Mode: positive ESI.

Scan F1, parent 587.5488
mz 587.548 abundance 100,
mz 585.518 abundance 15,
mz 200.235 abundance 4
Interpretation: The ion is C36H72N2NaO2+. Another ion of the same compound would help confirm this. Elutes at 777 s.

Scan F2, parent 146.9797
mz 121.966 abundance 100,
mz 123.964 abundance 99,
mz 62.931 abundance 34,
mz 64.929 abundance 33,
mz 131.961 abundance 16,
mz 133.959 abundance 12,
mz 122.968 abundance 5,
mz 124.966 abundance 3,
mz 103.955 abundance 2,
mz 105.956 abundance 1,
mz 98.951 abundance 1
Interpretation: Likely inorganic or metal-containing ion. Elutes at 736 s.

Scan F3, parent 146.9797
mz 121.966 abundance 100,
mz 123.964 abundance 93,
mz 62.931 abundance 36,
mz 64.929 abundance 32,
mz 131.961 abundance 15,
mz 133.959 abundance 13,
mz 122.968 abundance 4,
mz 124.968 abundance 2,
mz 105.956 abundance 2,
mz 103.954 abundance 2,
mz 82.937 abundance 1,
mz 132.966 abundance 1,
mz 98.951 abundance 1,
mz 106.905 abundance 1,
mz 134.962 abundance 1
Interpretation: Likely inorganic or metal-containing ion. Elutes at 767 s.

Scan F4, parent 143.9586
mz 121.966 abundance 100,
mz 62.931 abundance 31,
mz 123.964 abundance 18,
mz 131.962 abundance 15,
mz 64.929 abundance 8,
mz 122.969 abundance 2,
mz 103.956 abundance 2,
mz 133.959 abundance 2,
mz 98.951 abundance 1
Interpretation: Likely inorganic or metal-containing ion. Elutes at 754 s.

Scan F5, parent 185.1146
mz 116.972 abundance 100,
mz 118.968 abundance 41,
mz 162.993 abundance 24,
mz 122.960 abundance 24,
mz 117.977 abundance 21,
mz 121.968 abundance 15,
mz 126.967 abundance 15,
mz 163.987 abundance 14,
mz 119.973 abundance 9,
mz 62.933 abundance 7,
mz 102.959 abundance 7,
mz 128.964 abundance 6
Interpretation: Likely inorganic or metal-containing ion. Elutes at 741 s.

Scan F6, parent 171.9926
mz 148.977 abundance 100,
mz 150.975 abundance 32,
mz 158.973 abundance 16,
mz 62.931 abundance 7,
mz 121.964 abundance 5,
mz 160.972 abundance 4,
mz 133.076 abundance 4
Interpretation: Likely inorganic or metal-containing ion. Elutes at 786 s.

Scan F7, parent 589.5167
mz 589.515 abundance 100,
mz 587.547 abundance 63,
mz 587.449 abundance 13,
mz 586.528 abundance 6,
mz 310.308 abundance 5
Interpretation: Likely inorganic or metal-containing ion. Elutes at 740 s.

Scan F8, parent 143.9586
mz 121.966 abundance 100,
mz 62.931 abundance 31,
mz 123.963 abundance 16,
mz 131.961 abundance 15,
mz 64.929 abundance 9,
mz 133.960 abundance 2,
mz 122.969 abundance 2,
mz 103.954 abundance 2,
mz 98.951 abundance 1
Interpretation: Likely inorganic or metal-containing ion. Elutes at 723 s.

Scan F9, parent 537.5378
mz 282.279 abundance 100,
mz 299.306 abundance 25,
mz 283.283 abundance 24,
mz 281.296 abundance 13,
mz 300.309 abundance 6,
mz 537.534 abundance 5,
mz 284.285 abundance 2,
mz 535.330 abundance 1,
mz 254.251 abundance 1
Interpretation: Tentatively N-[2-(hexadecanoylamino)ethyl]hexadecanamide, CCCCCCCCCCCCCCCC(=O)NCCNC(=O)CCCCCCCCCCCCCCC or a related isomer (C34H68N2O2, [M+H]+). Elutes at 717 s.
Fragment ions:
281.296 = C18H37N2+
282.279 = C18H36NO+
299.306 = C18H39N2O+
537.534 = C34H69N2O2+ (precursor)
Possible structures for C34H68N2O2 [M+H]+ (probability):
N-[2-(hexadecanoylamino)ethyl]hexadecanamide, CCCCCCCCCCCCCCCC(=O)NCCNC(=O)CCCCCCCCCCCCCCC, p=68%
something else, p=32%

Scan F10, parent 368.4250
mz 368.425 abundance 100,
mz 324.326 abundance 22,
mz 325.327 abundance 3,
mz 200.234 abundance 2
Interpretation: Tentative composition C25H54N+. Elutes at 762 s.

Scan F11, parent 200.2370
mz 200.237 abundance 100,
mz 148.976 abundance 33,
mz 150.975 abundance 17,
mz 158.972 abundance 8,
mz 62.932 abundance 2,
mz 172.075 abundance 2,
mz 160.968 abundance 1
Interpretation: Tentative composition C13H30N+. Elutes at 765 s.

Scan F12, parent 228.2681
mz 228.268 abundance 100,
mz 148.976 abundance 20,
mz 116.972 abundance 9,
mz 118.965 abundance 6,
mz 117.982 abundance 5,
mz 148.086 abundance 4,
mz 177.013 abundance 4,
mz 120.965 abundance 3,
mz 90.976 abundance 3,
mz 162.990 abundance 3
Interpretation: Tentative composition C15H34N+. This scan alone may not settle the call. Elutes at 744 s.

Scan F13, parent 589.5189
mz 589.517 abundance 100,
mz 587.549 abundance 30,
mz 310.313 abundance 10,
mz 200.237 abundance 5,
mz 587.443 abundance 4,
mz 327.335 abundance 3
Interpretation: Likely inorganic or metal-containing ion. This scan alone may not settle the call. Elutes at 734 s.

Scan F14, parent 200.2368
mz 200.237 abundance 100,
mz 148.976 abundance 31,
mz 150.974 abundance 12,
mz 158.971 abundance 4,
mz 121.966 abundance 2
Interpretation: Tentative composition C13H30N+. Elutes at 736 s.

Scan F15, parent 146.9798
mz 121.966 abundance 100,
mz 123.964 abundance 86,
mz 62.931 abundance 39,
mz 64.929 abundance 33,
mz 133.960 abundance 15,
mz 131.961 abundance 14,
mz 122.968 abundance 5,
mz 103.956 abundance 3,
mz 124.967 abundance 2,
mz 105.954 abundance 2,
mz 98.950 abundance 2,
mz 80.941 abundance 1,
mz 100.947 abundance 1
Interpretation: Likely inorganic or metal-containing ion. Elutes at 790 s.

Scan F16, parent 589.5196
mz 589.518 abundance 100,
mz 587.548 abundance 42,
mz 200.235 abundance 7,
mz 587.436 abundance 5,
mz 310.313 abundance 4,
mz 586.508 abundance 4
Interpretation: Likely inorganic or metal-containing ion. This scan alone may not settle the call. Elutes at 737 s.

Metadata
Mass spectrometer: maXis
This injection: method: C18 RP-UHPLC, positive mode, maXis Impact; run type: blank
Data set: GFOP - Food - Plate8 normalLQ
Repository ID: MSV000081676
